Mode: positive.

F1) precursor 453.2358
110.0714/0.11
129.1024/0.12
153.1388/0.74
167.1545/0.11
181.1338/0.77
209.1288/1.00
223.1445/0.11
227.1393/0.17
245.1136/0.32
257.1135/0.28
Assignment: C21H33N4O7+; most likely C21H32N4O7 as [M+H]+. No structure assigned. Eluted at 1.8 min.
Annotated peaks: 110.0714 C5H8N3+; 153.1388 C9H17N2+; 167.1545 C10H19N2+; 181.1338 C10H17N2O+; 209.1288 C11H17N2O2+; 223.1445 C12H19N2O2+; 227.1393 C11H19N2O3+; 245.1136 C10H17N2O5+; 257.1135 C11H17N2O5+ (loss of C10H16N2O2)

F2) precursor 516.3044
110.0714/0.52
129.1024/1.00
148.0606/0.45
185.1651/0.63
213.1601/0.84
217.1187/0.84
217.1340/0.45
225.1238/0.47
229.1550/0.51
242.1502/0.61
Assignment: Fragments with one fitting formula: 148.0606 C5H10NO4+, 110.0714 C5H8N3+. Commonly read as 110.0714 (histidine immonium), though other structures fit. Eluted at 1.9 min.

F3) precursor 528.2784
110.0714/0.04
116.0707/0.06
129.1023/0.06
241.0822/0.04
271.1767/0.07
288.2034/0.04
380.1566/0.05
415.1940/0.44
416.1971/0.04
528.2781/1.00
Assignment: C22H38N7O8+; most likely C22H37N7O8 as [M+H]+. No structure assigned. Eluted at 1.9 min.
Annotated peaks: 110.0714 C5H8N3+; 116.0707 C5H10NO2+; 241.0822 C10H13N2O5+; 271.1767 C12H23N4O3+; 288.2034 C12H26N5O3+; 380.1566 C16H22N5O6+ (loss of C6H16N2O2); 415.1940 C16H27N6O7+ (loss of C6H11NO); 528.2781 precursor

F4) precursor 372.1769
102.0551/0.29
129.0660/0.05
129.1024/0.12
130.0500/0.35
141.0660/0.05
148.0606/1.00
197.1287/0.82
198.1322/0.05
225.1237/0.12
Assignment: C16H26N3O7+; most likely C16H25N3O7 as [M+H]+. No structure assigned. Class: Polypeptides. Eluted at 1.9 min.
Candidates for C16H25N3O7 [M+H]+, with the chance of each: 0.11 CC(C)CC(NC(=O)C1CCC(=O)N1)C(=O)NC(CCC(=O)O)C(=O)O (in silico); 0.03 CCC(C)C(NC(=O)C1CCC(=O)N1)C(=O)NC(CCC(=O)O)C(=O)O (in silico); 0.86 other
Annotated peaks: 102.0551 C4H8NO2+; 129.0660 C5H9N2O2+; 130.0500 C5H8NO3+; 141.0660 C6H9N2O2+; 148.0606 C5H10NO4+; 197.1287 C10H17N2O2+ (loss of C6H9NO5); 225.1237 C11H17N2O3+ (loss of C5H9NO4)

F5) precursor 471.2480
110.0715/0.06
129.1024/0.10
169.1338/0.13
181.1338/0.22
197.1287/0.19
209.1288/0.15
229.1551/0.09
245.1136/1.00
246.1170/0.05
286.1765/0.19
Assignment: Fragments with one fitting formula: 169.1338 C9H17N2O+, 110.0715 C5H8N3+. Eluted at 1.9 min.

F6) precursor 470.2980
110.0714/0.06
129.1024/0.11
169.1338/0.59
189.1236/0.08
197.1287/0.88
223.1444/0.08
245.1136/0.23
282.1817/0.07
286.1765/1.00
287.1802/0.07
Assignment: C22H40N5O6+; most likely C22H39N5O6 as [M+H]+. No structure assigned. Eluted at 1.9 min.
Annotated peaks: 110.0714 C5H8N3+; 169.1338 C9H17N2O+; 189.1236 C8H17N2O3+; 197.1287 C10H17N2O2+; 223.1444 C12H19N2O2+; 245.1136 C10H17N2O5+; 282.1817 C14H24N3O3+ (loss of C8H16N2O3); 286.1765 C13H24N3O4+ (loss of C9H16N2O2)

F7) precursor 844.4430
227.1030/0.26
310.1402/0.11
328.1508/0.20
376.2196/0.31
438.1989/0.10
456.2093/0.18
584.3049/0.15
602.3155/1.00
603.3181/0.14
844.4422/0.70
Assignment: Tentative composition C36H62N9O14+. Eluted at 1.9 min.
Annotated peaks: 227.1030 C10H15N2O4+; 844.4422 precursor

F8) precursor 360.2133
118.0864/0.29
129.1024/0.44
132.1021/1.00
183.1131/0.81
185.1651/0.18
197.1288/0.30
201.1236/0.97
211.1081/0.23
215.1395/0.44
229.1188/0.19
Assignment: Tentatively Glu-Val-Leu, CC(C)CC(NC(=O)C(NC(=O)C(N)CCC(=O)O)C(C)C)C(=O)O or a related isomer (C16H29N3O6, [M+H]+). Eluted at 1.9 min.
Annotated peaks: 118.0864 C5H12NO2+; 132.1021 C6H14NO2+; 183.1131 C9H15N2O2+ (loss of C7H15NO4); 185.1651 C10H21N2O+ (loss of C6H9NO5); 197.1288 C10H17N2O2+ (loss of C6H13NO4); 201.1236 C9H17N2O3+ (loss of C7H13NO3); 211.1081 C10H15N2O3+ (loss of C6H15NO3); 215.1395 C10H19N2O3+ (loss of C6H11NO3); 229.1188 C10H17N2O4+ (loss of C6H13NO2)

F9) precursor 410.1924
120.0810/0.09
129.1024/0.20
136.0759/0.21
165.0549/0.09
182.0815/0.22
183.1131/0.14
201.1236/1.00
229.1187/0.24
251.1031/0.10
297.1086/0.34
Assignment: Tentatively Ile-Asp-Tyr, CCC(C)C(N)C(=O)NC(CC(=O)O)C(=O)NC(Cc1ccc(O)cc1)C(=O)O or a related isomer (C19H27N3O7, [M+H]+). Eluted at 1.9 min.
Annotated peaks: 136.0759 C8H10NO+; 165.0549 C9H9O3+; 182.0815 C9H12NO3+; 183.1131 C9H15N2O2+; 201.1236 C9H17N2O3+; 229.1187 C10H17N2O4+ (loss of C9H11NO3); 251.1031 C12H15N2O4+ (loss of C7H13NO3); 297.1086 C13H17N2O6+ (loss of C6H11NO)

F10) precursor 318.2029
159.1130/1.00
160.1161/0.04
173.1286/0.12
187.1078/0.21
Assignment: C14H28N3O5+; most likely C14H27N3O5 as [M+H]+. No structure assigned. Eluted at 2.0 min.
Candidates for C14H27N3O5 [M+H]+, with the chance of each: 0.25 Ser-Val-Leu, CC(C)CC(NC(=O)C(NC(=O)C(N)CO)C(C)C)C(=O)O; 0.12 Ser-Val-Ile, CCC(C)C(NC(=O)C(NC(=O)C(N)CO)C(C)C)C(=O)O; 0.63 other
Annotated peaks: 159.1130 C7H15N2O2+ (loss of C7H13NO3); 173.1286 C8H17N2O2+ (loss of C6H11NO3); 187.1078 C8H15N2O3+ (loss of C6H13NO2)

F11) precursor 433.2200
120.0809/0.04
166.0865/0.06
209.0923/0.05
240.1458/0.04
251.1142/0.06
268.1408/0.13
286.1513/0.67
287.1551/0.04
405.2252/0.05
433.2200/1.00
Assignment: C20H29N6O5+; most likely C20H28N6O5 as [M+H]+. No structure assigned. Eluted at 2.0 min.
Annotated peaks: 166.0865 C9H12NO2+; 209.0923 C10H13N2O3+; 240.1458 C10H18N5O2+ (loss of C10H11NO3); 251.1142 C11H15N4O3+ (loss of C9H14N2O2); 268.1408 C11H18N5O3+ (loss of C9H11NO2); 286.1513 C11H20N5O4+ (loss of C9H9NO); 405.2252 C19H29N6O4+ (loss of CO); 433.2200 precursor

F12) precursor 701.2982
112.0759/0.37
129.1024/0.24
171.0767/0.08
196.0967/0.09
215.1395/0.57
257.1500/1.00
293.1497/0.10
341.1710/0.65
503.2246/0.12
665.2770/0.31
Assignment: Formula candidates: C36H44F3N4O5S+ 0.38. Precursor loses 2 H2O to 665.2770. Fragments with one fitting formula: 171.0767 C7H11N2O3+, 112.0759 C6H10NO+. Eluted at 2.0 min.

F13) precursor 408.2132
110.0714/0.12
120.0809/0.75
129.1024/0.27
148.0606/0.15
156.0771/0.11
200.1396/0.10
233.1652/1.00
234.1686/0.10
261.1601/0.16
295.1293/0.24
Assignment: Tentatively Phe-Leu-Glu, CC(C)CC(NC(=O)C(N)Cc1ccccc1)C(=O)NC(CCC(=O)O)C(=O)O or a related isomer (C20H29N3O6, [M+H]+). Eluted at 2.0 min.
Candidates for C20H29N3O6 [M+H]+, with the chance of each: 0.15 Phe-Leu-Glu, CC(C)CC(NC(=O)C(N)Cc1ccccc1)C(=O)NC(CCC(=O)O)C(=O)O; 0.11 Phe-Ile-Glu, CCC(C)C(NC(=O)C(N)Cc1ccccc1)C(=O)NC(CCC(=O)O)C(=O)O; 0.03 Ile-Phe-Glu, CCC(C)C(N)C(=O)NC(Cc1ccccc1)C(=O)NC(CCC(=O)O)C(=O)O; 0.71 other
Annotated peaks: 110.0714 C5H8N3+; 148.0606 C5H10NO4+; 156.0771 C6H10N3O2+; 200.1396 C9H18N3O2+; 233.1652 C14H21N2O+ (loss of C6H9NO5); 261.1601 C15H21N2O2+ (loss of C5H9NO4); 295.1293 C14H19N2O5+ (loss of C6H11NO)

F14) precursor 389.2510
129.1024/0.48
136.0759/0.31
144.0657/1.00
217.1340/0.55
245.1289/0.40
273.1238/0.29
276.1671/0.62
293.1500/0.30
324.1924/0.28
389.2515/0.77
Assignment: C16H33N6O5+; most likely C16H32N6O5 as [M+H]+. No structure assigned. A better scan would help confirm this. Eluted at 2.0 min.
Annotated peaks: 136.0759 C8H10NO+; 144.0657 C6H10NO3+; 217.1340 C13H17N2O+ (loss of C3H16N4O4); 245.1289 C14H17N2O2+ (loss of C2H16N4O3); 276.1671 C10H22N5O4+ (loss of C6H11NO); 389.2515 precursor

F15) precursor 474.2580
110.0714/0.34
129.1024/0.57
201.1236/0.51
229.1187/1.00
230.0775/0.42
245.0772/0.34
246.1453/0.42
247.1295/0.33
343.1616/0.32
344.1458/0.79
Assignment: Formula candidates: C23H37N3NaO6+ 0.17. Fragments with one fitting formula: 110.0714 C5H8N3+. Commonly read as 110.0714 (histidine immonium), though other structures fit. Eluted at 2.0 min.

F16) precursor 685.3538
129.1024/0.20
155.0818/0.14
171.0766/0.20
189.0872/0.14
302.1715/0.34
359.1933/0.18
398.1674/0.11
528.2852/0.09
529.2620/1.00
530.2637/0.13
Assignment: Fragments with one fitting formula: 171.0766 C7H11N2O3+, 155.0818 C7H11N2O2+. Eluted at 2.0 min.

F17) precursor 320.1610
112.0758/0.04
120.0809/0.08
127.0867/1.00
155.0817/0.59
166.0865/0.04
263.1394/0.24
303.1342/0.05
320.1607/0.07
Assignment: Likely Gly-Pro-Phe, NCC(=O)N1CCCC1C(=O)NC(Cc1ccccc1)C(=O)O or a close isomer (C16H21N3O4, [M+H]+). Eluted at 2.0 min.
Candidates for C16H21N3O4 [M+H]+, with the chance of each: 0.74 Gly-Pro-Phe, NCC(=O)N1CCCC1C(=O)NC(Cc1ccccc1)C(=O)O; 0.26 other
Annotated peaks: 112.0758 C6H10NO+; 127.0867 C6H11N2O+ (loss of C10H11NO3); 155.0817 C7H11N2O2+ (loss of C9H11NO2); 166.0865 C9H12NO2+ (loss of C7H10N2O2); 263.1394 C14H19N2O3+ (loss of C2H3NO); 303.1342 C16H19N2O4+ (loss of NH3); 320.1607 precursor

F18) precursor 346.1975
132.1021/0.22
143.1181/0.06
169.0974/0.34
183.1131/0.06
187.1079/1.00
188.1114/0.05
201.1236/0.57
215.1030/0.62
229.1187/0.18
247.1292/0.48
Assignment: Tentatively Ile-Asp-Val, CCC(C)C(N)C(=O)NC(CC(=O)O)C(=O)NC(C(=O)O)C(C)C or a related isomer (C15H27N3O6, [M+H]+). Eluted at 2.1 min.
Annotated peaks: 132.1021 C6H14NO2+; 143.1181 C7H15N2O+; 169.0974 C8H13N2O2+ (loss of C7H15NO4); 183.1131 C9H15N2O2+ (loss of C6H13NO4); 187.1079 C8H15N2O3+ (loss of C7H13NO3); 201.1236 C9H17N2O3+ (loss of C6H11NO3); 215.1030 C9H15N2O4+ (loss of C6H13NO2); 229.1187 C10H17N2O4+ (loss of C5H11NO2); 247.1292 C10H19N2O5+ (loss of C5H9NO)

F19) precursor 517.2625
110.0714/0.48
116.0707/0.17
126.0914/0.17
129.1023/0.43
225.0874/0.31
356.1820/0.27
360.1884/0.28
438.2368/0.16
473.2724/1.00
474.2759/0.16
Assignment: Precursor loses CO2 to 473.2724. Fragments with one fitting formula: 126.0914 C7H12NO+, 116.0707 C5H10NO2+, 110.0714 C5H8N3+. Commonly read as 110.0714 (histidine immonium), though other structures fit. Eluted at 2.1 min.

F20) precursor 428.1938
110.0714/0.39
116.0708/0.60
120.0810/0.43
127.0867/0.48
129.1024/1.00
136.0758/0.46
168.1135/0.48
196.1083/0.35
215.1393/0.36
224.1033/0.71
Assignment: Formula candidates: C21H26N5O5+ 0.45. Fragments with one fitting formula: 168.1135 C8H14N3O+, 136.0758 C8H10NO+, 127.0867 C6H11N2O+, 116.0708 C5H10NO2+, 110.0714 C5H8N3+. Commonly read as 136.0758 (tyrosine immonium), 110.0714 (histidine immonium), though other structures fit. Eluted at 2.1 min.

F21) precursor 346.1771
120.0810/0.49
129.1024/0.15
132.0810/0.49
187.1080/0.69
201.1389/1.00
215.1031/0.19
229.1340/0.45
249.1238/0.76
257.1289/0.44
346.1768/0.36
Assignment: Formula candidates: C18H24N3O4+ 0.67. If right, neutral C18H23N3O4, [M+H]+. Under C18H24N3O4+: fragments: 257.1289 C15H17N2O2+, 249.1238 C13H17N2O3+, 229.1340 C14H17N2O+, 215.1031 C9H15N2O4+, 201.1389 C13H17N2+, 187.1080 C8H15N2O3+, 132.0810 C9H10N+. Eluted at 2.1 min.

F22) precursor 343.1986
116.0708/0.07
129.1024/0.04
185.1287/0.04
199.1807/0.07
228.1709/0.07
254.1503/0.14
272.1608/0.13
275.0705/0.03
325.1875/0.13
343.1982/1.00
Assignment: Tentative composition C15H27N4O5+. Eluted at 2.1 min.
Annotated peaks: 116.0708 C5H10NO2+; 185.1287 C9H17N2O2+ (loss of C6H10N2O3); 199.1807 C11H23N2O+ (loss of C4H4N2O4); 228.1709 C11H22N3O2+ (loss of C4H5NO3); 254.1503 C12H20N3O3+ (loss of C3H7NO2); 272.1608 C12H22N3O4+ (loss of C3H5NO); 325.1875 C15H25N4O4+ (loss of H2O); 343.1982 precursor

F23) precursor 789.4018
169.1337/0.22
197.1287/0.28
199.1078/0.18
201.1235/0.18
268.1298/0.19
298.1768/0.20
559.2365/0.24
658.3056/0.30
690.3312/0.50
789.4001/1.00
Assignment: Tentative composition C33H57N8O14+. Eluted at 2.2 min.
Annotated peaks: 169.1337 C9H17N2O+; 197.1287 C10H17N2O2+; 199.1078 C9H15N2O3+; 201.1235 C9H17N2O3+; 559.2365 C22H35N6O11+; 690.3312 C28H48N7O13+ (loss of C5H9NO); 789.4001 precursor

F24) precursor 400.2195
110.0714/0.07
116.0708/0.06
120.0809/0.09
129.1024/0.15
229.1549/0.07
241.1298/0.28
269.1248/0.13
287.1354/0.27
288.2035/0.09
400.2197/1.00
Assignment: Tentative composition C17H30N5O6+. Another ion of the same compound would help confirm this. Eluted at 2.2 min.
Annotated peaks: 110.0714 C5H8N3+; 116.0708 C5H10NO2+; 229.1549 C11H21N2O3+ (loss of C6H9N3O3); 241.1298 C10H17N4O3+ (loss of C7H13NO3); 269.1248 C11H17N4O4+ (loss of C6H13NO2); 287.1354 C11H19N4O5+ (loss of C6H11NO); 288.2035 C12H26N5O3+ (loss of C5H4O3); 400.2197 precursor

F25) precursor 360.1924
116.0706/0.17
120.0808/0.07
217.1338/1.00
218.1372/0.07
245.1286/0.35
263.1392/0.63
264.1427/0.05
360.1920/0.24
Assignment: Likely Pro-Phe-Pro, O=C(NC(Cc1ccccc1)C(=O)N1CCCC1C(=O)O)C1CCCN1 or a close isomer (C19H25N3O4, [M+H]+). Eluted at 2.2 min.
Candidates for C19H25N3O4 [M+H]+, with the chance of each: 0.72 Pro-Phe-Pro, O=C(NC(Cc1ccccc1)C(=O)N1CCCC1C(=O)O)C1CCCN1; 0.08 Phe-Pro-Pro, NC(Cc1ccccc1)C(=O)N1CCCC1C(=O)N1CCCC1C(=O)O; 0.20 other
Annotated peaks: 116.0706 C5H10NO2+; 217.1338 C13H17N2O+ (loss of C6H9NO3); 245.1286 C14H17N2O2+ (loss of C5H9NO2); 263.1392 C14H19N2O3+ (loss of C5H7NO); 360.1920 precursor

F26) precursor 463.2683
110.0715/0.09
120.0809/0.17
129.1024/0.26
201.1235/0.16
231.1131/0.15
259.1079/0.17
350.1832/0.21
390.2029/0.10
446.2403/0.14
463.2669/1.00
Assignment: Tentative composition C22H35N6O5+. A better scan would help confirm this. Eluted at 2.2 min.
Annotated peaks: 110.0715 C5H8N3+; 201.1235 C9H17N2O3+; 231.1131 C13H15N2O2+; 259.1079 C14H15N2O3+; 350.1832 C16H24N5O4+ (loss of C6H11NO); 390.2029 C20H28N3O5+ (loss of C2H7N3); 446.2403 C22H32N5O5+ (loss of NH3); 463.2669 precursor

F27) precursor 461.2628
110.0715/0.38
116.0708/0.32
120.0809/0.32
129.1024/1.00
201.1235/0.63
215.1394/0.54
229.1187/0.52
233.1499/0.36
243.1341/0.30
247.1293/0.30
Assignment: Tentative composition C20H37N4O8+. A better scan would help confirm this. Eluted at 2.2 min.
Annotated peaks: 110.0715 C5H8N3+; 116.0708 C5H10NO2+; 201.1235 C9H17N2O3+; 215.1394 C10H19N2O3+; 229.1187 C10H17N2O4+; 233.1499 C10H21N2O4+; 243.1341 C11H19N2O4+; 247.1293 C10H19N2O5+

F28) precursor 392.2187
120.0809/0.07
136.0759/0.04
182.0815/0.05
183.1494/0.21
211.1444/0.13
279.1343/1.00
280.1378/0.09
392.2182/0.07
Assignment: Tentatively Ile-Pro-Tyr, CCC(C)C(N)C(=O)N1CCCC1C(=O)NC(Cc1ccc(O)cc1)C(=O)O or a related isomer (C20H29N3O5, [M+H]+). Eluted at 2.2 min.
Annotated peaks: 136.0759 C8H10NO+; 182.0815 C9H12NO3+; 183.1494 C10H19N2O+; 211.1444 C11H19N2O2+ (loss of C9H11NO3); 279.1343 C14H19N2O4+ (loss of C6H11NO); 392.2182 precursor

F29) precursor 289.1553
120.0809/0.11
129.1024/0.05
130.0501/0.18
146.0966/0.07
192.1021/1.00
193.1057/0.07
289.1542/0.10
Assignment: Tentative composition C16H21N2O3+. A better scan would help confirm this. Eluted at 2.3 min.
Annotated peaks: 130.0501 C5H8NO3+ (loss of C11H13N); 146.0966 C10H12N+ (loss of C6H9NO3); 192.1021 C11H14NO2+ (loss of C5H7NO); 289.1542 precursor

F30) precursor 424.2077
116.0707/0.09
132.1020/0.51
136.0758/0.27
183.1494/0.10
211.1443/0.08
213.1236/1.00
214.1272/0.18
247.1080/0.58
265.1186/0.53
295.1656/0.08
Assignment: Tentatively Glu-Tyr-Leu, CC(C)CC(NC(=O)C(Cc1ccc(O)cc1)NC(=O)C(N)CCC(=O)O)C(=O)O or a related isomer (C20H29N3O7, [M+H]+). Class: Polypeptides. Eluted at 2.3 min.
Annotated peaks: 116.0707 C5H10NO2+; 132.1020 C6H14NO2+; 136.0758 C8H10NO+; 183.1494 C10H19N2O+; 211.1443 C11H19N2O2+; 213.1236 C10H17N2O3+; 247.1080 C13H15N2O3+ (loss of C7H15NO4); 265.1186 C13H17N2O4+ (loss of C7H13NO3); 295.1656 C15H23N2O4+ (loss of C5H7NO3)

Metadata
Organism: Mycolicibacterium sp. BK607
Acquired on: Q Exactive
Study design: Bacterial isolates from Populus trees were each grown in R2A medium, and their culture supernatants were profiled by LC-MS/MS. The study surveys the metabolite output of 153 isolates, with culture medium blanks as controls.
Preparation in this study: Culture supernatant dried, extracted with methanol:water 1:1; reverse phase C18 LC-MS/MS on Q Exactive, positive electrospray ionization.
Medium: R2A
Material: culture supernatant
Method: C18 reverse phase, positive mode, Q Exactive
Strain: Mycolicibacterium sp. BK607
Extract: methanol-water (1:1)
Project: Populus trees 153 microbial isolates
